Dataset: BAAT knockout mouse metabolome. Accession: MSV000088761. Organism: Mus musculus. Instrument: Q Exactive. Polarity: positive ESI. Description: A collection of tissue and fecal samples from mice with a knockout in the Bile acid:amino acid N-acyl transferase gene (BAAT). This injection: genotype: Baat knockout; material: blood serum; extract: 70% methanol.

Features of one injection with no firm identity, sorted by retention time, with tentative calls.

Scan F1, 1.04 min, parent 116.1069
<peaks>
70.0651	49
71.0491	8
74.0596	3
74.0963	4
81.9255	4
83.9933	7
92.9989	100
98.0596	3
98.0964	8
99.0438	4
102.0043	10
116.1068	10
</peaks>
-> Composition C6H14NO+; not identified further. Much of the strong signal is not assigned to this ion.

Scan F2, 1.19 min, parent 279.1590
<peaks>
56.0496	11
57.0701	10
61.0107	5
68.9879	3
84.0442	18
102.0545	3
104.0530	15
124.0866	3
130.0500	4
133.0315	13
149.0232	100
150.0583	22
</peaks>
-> Likely Dibutyl phthalate, CCCCOC(=O)c1ccccc1C(=O)OCCCC or a close isomer (C16H22O4, [M+H]+). (p = 0.79).
Peaks: m/z 57.0701 C4H9+; m/z 149.0232 C8H5O3+
Structure candidates for C16H22O4 [M+H]+, most likely first: 0.79 Dibutyl phthalate, CCCCOC(=O)c1ccccc1C(=O)OCCCC; 0.06 Diisobutyl phthalate, CC(C)COC(=O)c1ccccc1C(=O)OCC(C)C; 0.15 something else

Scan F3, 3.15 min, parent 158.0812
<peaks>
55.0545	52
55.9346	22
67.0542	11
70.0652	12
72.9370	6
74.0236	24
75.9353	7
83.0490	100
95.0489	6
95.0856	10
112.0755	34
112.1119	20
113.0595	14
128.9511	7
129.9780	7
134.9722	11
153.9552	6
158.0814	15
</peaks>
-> Ion C7H12NO3+, likely [M+H]+ of C7H11NO3; structure open. (p = 0.74).
Peaks: m/z 55.0545 C4H7+; m/z 67.0542 C5H7+ (loss of C2H5NO3); m/z 70.0652 C4H8N+ (loss of C3H4O3); m/z 74.0236 C2H4NO2+ (loss of C5H8O); m/z 83.0490 C5H7O+ (loss of C2H5NO2); m/z 95.0489 C6H7O+ (loss of CH5NO2); m/z 112.0755 C6H10NO+ (loss of CH2O2); m/z 113.0595 C6H9O2+ (loss of CH3NO); m/z 158.0814 precursor
Structure candidates for C7H11NO3 [M+H]+, most likely first: 0.06 CC(C)=CC(=O)NCC(=O)O; 0.04 Tiglylglycine, CC=C(C)C(=O)NCC(=O)O; 0.90 something else

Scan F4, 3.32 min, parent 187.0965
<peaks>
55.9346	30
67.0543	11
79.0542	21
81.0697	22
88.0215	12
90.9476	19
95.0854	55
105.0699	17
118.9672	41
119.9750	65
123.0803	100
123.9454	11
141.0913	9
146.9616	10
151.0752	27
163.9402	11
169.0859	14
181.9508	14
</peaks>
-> Ion C9H15O4+, likely [M+H]+ of C9H14O4; structure open. (p = 0.79).
Peaks: m/z 67.0543 C5H7+; m/z 79.0542 C6H7+; m/z 81.0697 C6H9+; m/z 95.0854 C7H11+ (loss of C2H4O4); m/z 105.0699 C8H9+ (loss of CH6O4); m/z 123.0803 C8H11O+ (loss of CH2O2 + H2O); m/z 141.0913 C8H13O2+ (loss of CH2O2); m/z 151.0752 C9H11O2+ (loss of 2 H2O); m/z 169.0859 C9H13O3+ (loss of H2O)

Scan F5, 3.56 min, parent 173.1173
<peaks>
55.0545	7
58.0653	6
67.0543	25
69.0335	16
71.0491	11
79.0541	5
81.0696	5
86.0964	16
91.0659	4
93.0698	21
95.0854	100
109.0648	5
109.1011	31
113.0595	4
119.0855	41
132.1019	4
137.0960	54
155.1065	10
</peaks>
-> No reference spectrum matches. No confident formula. Neutral losses: 2 H2O to 137.0960, 3 H2O to 119.0855, CH2O2 + H2O to 109.1011. Small ions: 155.1065 C9H15O2+, 109.1011 C8H13+, 95.0854 C7H11+, 81.0696 C6H9+, 71.0491 C4H7O+, 69.0335 C4H5O+, 67.0543 C5H7+, 55.0545 C4H7+.

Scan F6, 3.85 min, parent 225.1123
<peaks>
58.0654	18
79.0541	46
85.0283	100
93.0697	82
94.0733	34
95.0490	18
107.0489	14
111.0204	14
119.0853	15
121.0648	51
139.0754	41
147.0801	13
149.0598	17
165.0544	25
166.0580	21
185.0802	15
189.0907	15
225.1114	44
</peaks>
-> Ion C12H17O4+, likely [M+H]+ of C12H16O4; structure open. (p = 0.73).
Peaks: m/z 79.0541 C6H7+; m/z 85.0283 C4H5O2+; m/z 93.0697 C7H9+; m/z 95.0490 C6H7O+; m/z 107.0489 C7H7O+; m/z 119.0853 C9H11+; m/z 121.0648 C8H9O+; m/z 139.0754 C8H11O2+ (loss of C4H6O2); m/z 147.0801 C10H11O+ (loss of C2H6O3); m/z 149.0598 C9H9O2+ (loss of C3H8O2); m/z 165.0544 C9H9O3+ (loss of C3H8O); m/z 185.0802 C9H13O4+ (loss of C3H4); m/z 189.0907 C12H13O2+ (loss of 2 H2O); m/z 225.1114 precursor

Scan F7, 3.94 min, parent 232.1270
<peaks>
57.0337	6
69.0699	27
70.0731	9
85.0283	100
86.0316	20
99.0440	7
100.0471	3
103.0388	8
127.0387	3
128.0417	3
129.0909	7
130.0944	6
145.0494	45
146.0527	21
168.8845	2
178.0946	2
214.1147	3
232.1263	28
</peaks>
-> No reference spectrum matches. No confident formula.

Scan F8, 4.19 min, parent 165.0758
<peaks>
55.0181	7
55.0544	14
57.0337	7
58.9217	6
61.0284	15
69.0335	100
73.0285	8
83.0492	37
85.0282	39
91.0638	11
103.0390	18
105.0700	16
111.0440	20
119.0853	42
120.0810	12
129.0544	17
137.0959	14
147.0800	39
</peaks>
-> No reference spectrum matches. No confident formula. Neutral losses: 2 H2O to 129.0544, 3 H2O to 111.0440. Small ions: 103.0390 C4H7O3+, 73.0285 C3H5O2+, 61.0284 C2H5O2+, 57.0337 C3H5O+, 55.0544 C4H7+.
